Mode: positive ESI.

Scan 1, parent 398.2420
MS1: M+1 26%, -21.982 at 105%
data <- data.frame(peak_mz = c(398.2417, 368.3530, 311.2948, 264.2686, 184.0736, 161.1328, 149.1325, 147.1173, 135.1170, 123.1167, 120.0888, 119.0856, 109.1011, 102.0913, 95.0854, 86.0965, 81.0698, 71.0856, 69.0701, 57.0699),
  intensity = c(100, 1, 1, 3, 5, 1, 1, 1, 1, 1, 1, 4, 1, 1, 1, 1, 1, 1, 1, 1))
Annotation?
Fragments with one fitting formula: 161.1328 C12H17+, 149.1325 C11H17+, 147.1173 C11H15+, 135.1170 C10H15+, 123.1167 C9H15+, 119.0856 C9H11+, 109.1011 C8H13+, 102.0913 C5H12NO+, 95.0854 C7H11+, 86.0965 C5H12N+, 81.0698 C6H9+, 71.0856 C5H11+, 69.0701 C5H9+, 57.0699 C4H9+. Observed at 5.8 min. Collision energy 30.

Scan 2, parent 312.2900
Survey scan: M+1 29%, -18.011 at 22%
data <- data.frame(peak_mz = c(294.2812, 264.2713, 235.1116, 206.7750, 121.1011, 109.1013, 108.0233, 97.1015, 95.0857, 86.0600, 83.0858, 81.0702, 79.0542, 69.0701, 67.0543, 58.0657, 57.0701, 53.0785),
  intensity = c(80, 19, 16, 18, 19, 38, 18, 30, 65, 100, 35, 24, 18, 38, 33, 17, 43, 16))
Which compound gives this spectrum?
A weak lead: SPB 19:2;O2, C19H37NO2, [M+H]+. Estimated probability 0.81. Observed at 5.6 min. Collision energy 30.
Fragment ions: 121.1011: C9H13+; 109.1013: C8H13+; 97.1015: C7H13+; 95.0857: C7H11+; 86.0600: C4H8NO+; 83.0858: C6H11+; 81.0702: C6H9+; 79.0542: C6H7+; 69.0701: C5H9+; 67.0543: C5H7+; 58.0657: C3H8N+; 57.0701: C4H9+

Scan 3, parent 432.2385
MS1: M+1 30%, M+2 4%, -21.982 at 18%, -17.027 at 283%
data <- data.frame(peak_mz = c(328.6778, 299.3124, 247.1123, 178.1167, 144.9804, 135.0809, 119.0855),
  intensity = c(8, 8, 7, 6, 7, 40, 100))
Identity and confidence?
Ion formula probably C24H34NO6+. Estimated probability 0.77. Observed at 5.8 min. Collision energy 30.
Fragment ions: 135.0809: C9H11O+; 119.0855: C9H11+

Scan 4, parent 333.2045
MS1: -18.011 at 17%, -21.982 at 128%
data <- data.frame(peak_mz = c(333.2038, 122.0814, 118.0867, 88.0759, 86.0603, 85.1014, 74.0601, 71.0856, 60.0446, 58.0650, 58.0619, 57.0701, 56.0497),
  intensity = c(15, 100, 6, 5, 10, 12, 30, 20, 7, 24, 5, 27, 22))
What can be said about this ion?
Ion formula C18H30NaO4+; adduct and structure open. This ion alone may not settle the call. Some main peaks are unassigned, so the spectrum may be mixed. Observed at 5.7 min. Collision energy 30.

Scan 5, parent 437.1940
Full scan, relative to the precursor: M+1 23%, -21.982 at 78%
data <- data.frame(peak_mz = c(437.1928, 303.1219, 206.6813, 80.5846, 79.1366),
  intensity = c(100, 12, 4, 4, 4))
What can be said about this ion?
Ion formula C24H30NaO6+; adduct and structure open. This scan alone may not settle the call. Observed at 6.1 min. Collision energy 30.

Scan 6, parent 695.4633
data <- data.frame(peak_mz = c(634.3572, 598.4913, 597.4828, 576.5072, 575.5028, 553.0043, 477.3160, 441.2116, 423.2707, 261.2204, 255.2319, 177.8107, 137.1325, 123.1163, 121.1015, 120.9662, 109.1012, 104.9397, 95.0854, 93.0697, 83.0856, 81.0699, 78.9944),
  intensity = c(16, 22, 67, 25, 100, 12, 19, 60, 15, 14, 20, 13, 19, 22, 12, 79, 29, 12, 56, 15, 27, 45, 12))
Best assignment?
Likely formula C37H69O8P ([M+Na]+, ion C37H69NaO8P+). Estimated probability 0.91. The spectrum may be mixed. Observed at 5.8 min. Collision energy 30.
Fragment ions: 575.5028: C35H68NaO4+; 255.2319: C16H31O2+; 137.1325: C10H17+; 123.1163: C9H15+; 121.1015: C9H13+; 109.1012: C8H13+; 95.0854: C7H11+; 93.0697: C7H9+; 83.0856: C6H11+; 81.0699: C6H9+

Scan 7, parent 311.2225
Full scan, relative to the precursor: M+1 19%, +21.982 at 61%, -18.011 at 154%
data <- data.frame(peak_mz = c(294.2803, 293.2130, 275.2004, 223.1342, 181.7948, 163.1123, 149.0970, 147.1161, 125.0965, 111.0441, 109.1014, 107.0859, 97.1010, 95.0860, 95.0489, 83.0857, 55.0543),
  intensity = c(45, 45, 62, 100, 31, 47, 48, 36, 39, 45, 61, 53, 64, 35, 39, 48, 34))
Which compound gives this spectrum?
Ion formula C18H31O4+; adduct and structure open. Estimated probability 1.00. Observed at 5.6 min. Collision energy 30.
Fragment ions: 275.2004: C18H27O2+; 163.1123: C11H15O+; 149.0970: C10H13O+; 147.1161: C11H15+; 125.0965: C8H13O+; 111.0441: C6H7O2+; 109.1014: C8H13+; 107.0859: C8H11+; 97.1010: C7H13+; 95.0860: C7H11+; 95.0489: C6H7O+; 83.0857: C6H11+; 55.0543: C4H7+

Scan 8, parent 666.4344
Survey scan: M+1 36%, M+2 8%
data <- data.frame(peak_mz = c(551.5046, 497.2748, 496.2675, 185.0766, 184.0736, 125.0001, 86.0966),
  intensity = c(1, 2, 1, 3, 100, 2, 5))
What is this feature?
Likely the lipid PC 25:1;O2 (C33H64NO10P, [M+H]+). Estimated probability 0.82. Observed at 5.9 min. Collision energy 30.
Fragment ions: 184.0736: C5H15NO4P+; 86.0966: C5H12N+

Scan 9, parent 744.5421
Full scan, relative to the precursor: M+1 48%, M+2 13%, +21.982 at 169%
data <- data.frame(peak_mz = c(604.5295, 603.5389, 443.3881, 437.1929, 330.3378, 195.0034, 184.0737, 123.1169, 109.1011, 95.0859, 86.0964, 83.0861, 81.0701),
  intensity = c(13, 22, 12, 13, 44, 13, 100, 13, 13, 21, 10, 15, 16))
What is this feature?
Formula candidates: C44H74NO8+, score 0.89. Top candidate: [M+H]+ of C44H73NO8. Under C44H74NO8+: fragment formulas: 604.5295 C38H70NO4+, 443.3881 C30H51O2+, 330.3378 C20H44NO2+, 123.1169 C9H15+, 109.1011 C8H13+, 95.0859 C7H11+, 86.0964 C5H12N+, 83.0861 C6H11+, 81.0701 C6H9+. Observed at 5.9 min. Collision energy 30.

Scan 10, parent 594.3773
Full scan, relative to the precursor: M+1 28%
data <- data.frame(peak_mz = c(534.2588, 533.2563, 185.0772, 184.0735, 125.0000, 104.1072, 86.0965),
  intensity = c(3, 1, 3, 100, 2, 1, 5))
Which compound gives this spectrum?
A weak lead: PC 21:1;O, C29H56NO9P, [M+H]+. Estimated probability 0.54. Observed at 5.7 min. Collision energy 30.
Fragment ions: 184.0735: C5H15NO4P+; 86.0965: C5H12N+

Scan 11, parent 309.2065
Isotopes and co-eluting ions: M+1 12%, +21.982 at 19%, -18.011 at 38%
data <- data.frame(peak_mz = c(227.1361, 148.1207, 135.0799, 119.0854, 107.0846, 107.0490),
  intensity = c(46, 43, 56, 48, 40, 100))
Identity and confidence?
Ion formula probably C18H29O4+. Estimated probability 0.51. Observed at 5.9 min. Collision energy 30.
Fragment ions: 135.0799: C9H11O+; 119.0854: C9H11+; 107.0490: C7H7O+

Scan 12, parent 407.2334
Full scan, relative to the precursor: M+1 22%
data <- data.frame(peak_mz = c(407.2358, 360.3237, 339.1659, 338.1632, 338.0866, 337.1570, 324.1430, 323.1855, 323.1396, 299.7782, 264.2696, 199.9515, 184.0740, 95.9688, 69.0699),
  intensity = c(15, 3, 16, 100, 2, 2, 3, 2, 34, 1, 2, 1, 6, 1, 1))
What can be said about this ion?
Formula candidates: C25H31N2O3+, score 0.73. Observed at 6.0 min. Collision energy 30.

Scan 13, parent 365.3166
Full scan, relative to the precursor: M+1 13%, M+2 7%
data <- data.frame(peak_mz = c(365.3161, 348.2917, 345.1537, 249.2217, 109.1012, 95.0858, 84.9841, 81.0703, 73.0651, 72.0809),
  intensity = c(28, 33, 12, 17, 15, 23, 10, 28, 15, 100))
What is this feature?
A weak lead: FA 18:3;O amide of putrescine, C22H40N2O2, [M+H]+. Estimated probability 0.55. Observed at 5.8 min. Collision energy 30.
Fragment ions: 365.3161: C22H41N2O2+ precursor; 249.2217: C17H29O+; 109.1012: C8H13+; 95.0858: C7H11+; 81.0703: C6H9+; 73.0651: C4H9O+; 72.0809: C4H10N+

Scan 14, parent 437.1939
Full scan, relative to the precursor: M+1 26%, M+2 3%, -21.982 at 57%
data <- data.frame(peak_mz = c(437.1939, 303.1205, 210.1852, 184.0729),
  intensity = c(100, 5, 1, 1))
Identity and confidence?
Ion formula probably C24H30NaO6+. Estimated probability 0.82. Observed at 5.9 min. Collision energy 30.
Fragment ions: 437.1939: C24H30NaO6+ precursor; 303.1205: C15H20NaO5+; 184.0729: C9H12O4+•

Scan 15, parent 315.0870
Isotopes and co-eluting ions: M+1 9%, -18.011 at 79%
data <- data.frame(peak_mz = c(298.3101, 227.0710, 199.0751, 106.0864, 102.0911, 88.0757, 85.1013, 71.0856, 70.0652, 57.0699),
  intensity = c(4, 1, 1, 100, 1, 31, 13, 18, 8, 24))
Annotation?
Ion formula probably C17H15O6+. This ion alone may not settle the call. Some main peaks are unassigned, so the spectrum may be mixed. Observed at 5.6 min. Collision energy 30.

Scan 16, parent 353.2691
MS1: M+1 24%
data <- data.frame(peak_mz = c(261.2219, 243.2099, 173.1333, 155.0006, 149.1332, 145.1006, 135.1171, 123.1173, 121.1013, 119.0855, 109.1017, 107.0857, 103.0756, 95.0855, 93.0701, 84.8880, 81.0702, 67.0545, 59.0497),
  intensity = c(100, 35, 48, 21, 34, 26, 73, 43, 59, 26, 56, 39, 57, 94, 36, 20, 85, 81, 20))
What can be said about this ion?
A weak lead: MG 18:3, C21H36O4, [M+H]+. Estimated probability 0.55. Observed at 5.8 min. Collision energy 30.
Fragment ions: 261.2219: C18H29O+; 173.1333: C13H17+; 149.1332: C11H17+; 145.1006: C11H13+; 135.1171: C10H15+; 123.1173: C9H15+; 121.1013: C9H13+; 119.0855: C9H11+; 109.1017: C8H13+; 107.0857: C8H11+; 103.0756: C5H11O2+; 95.0855: C7H11+; 93.0701: C7H9+; 81.0702: C6H9+; 67.0545: C5H7+; 59.0497: C3H7O+

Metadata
Mass spectrometer: Thermo Orbitrap Exploris 120
Strain: isolate CR2
Method: positive ion mode
Treatment: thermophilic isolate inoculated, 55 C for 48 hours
Material: sterilized milk culture
Group: thermophile
Sample: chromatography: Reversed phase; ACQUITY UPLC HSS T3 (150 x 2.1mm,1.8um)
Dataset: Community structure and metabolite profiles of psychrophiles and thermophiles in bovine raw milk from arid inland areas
